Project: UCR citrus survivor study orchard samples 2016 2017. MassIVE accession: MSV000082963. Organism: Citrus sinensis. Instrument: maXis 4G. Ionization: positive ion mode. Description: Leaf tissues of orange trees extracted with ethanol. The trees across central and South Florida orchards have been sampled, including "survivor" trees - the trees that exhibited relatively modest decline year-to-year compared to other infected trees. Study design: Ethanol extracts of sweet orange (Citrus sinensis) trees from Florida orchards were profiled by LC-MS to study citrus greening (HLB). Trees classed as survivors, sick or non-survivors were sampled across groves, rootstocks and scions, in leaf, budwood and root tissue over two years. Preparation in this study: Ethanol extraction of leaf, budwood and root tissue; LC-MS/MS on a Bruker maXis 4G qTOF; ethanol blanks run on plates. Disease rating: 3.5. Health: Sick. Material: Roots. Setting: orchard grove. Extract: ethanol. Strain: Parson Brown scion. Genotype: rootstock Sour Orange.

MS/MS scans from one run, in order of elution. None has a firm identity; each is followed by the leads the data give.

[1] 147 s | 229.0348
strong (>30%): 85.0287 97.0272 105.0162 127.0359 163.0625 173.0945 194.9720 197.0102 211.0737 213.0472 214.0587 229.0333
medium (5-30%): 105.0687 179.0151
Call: Low-mass fragments fit 105.0162 C3H5O4+, 85.0287 C4H5O2+. Formula: undetermined. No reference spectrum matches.

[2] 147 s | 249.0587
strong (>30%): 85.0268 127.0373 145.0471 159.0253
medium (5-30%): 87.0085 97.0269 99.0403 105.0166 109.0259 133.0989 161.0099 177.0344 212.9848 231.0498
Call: Tentative composition C9H13O8+. This scan alone may not settle the call. Confidence 0.84.
Peak assignments: m/z 85.0268 C4H5O2+; m/z 97.0269 C5H5O2+; m/z 105.0166 C3H5O4+; m/z 127.0373 C6H7O3+; m/z 145.0471 C6H9O4+; m/z 231.0498 C9H11O7+ (loss of H2O)

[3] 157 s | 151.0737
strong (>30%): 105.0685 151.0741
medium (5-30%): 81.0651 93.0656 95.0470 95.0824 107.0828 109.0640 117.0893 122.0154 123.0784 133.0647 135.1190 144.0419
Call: Mass differences fit CO to 123.0784, CO2 to 107.0828, CH2O2 to 105.0685. Formula: undetermined. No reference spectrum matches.

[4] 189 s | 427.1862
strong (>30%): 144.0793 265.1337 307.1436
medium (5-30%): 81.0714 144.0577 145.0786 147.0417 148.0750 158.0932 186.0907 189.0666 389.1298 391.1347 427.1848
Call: Likely formula C23H26N2O6 ([M+H]+, ion C23H27N2O6+). Confidence 0.89.
Peak assignments: m/z 144.0793 C10H10N+; m/z 147.0417 C9H7O2+; m/z 148.0750 C9H10NO+; m/z 186.0907 C12H12NO+; m/z 189.0666 C15H9+; m/z 265.1337 C17H17N2O+; m/z 307.1436 C19H19N2O2+; m/z 427.1848 C23H27N2O6+ (precursor)
Possible structures for C23H26N2O6 [M+H]+ (probability): O=C(NCCc1cn(C2OC(CO)C(O)C(O)C2O)c2ccccc12)c1ccccc1 (in silico), p=0.23; not listed, p=0.77

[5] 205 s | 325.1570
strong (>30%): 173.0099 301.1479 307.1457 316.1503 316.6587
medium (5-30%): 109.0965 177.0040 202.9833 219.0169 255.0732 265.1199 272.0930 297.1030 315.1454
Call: Mass differences fit H2O to 307.1457. Formula: undetermined. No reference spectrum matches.

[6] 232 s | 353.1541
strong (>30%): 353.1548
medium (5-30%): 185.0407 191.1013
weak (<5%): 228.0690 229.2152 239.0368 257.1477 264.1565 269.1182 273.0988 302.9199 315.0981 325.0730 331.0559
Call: Tentative composition C16H26NaO7+. Another ion of the same compound would help confirm this.

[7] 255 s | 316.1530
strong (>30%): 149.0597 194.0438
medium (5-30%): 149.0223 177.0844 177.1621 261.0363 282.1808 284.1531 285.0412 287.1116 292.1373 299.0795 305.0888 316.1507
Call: Tentative composition C18H22NO4+. Confidence 0.68.
Peak assignments: m/z 149.0223 C8H5O3+; m/z 149.0597 C9H9O2+; m/z 194.0438 C9H8NO4+; m/z 316.1507 C18H22NO4+ (precursor)
Possible structures for C18H21NO4 [M+H]+ (probability): Cephalotaxine, COC1=CC23CCCN2CCc2cc4c(cc2C3C1O)OCO4, p=0.26; not listed, p=0.74

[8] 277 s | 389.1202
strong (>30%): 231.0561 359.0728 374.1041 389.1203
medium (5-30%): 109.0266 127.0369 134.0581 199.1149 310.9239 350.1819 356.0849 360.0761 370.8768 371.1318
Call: Ion formula C20H21O8+; adduct and structure open. This scan alone may not settle the call. Some main peaks are unassigned, so the spectrum may be mixed.

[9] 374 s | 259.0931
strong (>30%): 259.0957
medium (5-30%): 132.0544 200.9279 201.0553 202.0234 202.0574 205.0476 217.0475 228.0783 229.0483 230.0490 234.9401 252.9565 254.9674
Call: Formula: undetermined. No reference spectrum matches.

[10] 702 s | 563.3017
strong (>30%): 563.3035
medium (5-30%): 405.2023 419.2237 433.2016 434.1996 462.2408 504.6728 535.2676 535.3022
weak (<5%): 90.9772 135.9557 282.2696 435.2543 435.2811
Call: Mass differences fit CO to 535.3022, C2H4 to 535.2676. Formula: undetermined. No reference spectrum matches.

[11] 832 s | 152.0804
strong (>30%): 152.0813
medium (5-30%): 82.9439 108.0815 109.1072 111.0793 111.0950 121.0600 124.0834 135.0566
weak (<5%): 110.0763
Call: Tentative composition C7H10N3O+. This scan alone may not settle the call.

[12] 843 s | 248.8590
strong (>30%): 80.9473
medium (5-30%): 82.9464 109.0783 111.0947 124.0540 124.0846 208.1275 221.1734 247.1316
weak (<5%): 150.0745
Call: Reads as inorganic or metal-containing ion. Confidence 0.80.

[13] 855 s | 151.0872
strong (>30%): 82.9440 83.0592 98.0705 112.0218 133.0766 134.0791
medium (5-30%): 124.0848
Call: Tentative composition C8H11N2O+.

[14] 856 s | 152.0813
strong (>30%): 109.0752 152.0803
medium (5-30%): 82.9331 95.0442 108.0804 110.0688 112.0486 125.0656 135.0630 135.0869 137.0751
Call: Tentative composition C7H10N3O+.

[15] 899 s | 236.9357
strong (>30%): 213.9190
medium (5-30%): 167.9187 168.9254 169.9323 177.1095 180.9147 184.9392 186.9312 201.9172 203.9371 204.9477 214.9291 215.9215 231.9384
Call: Formula: undetermined. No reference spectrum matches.
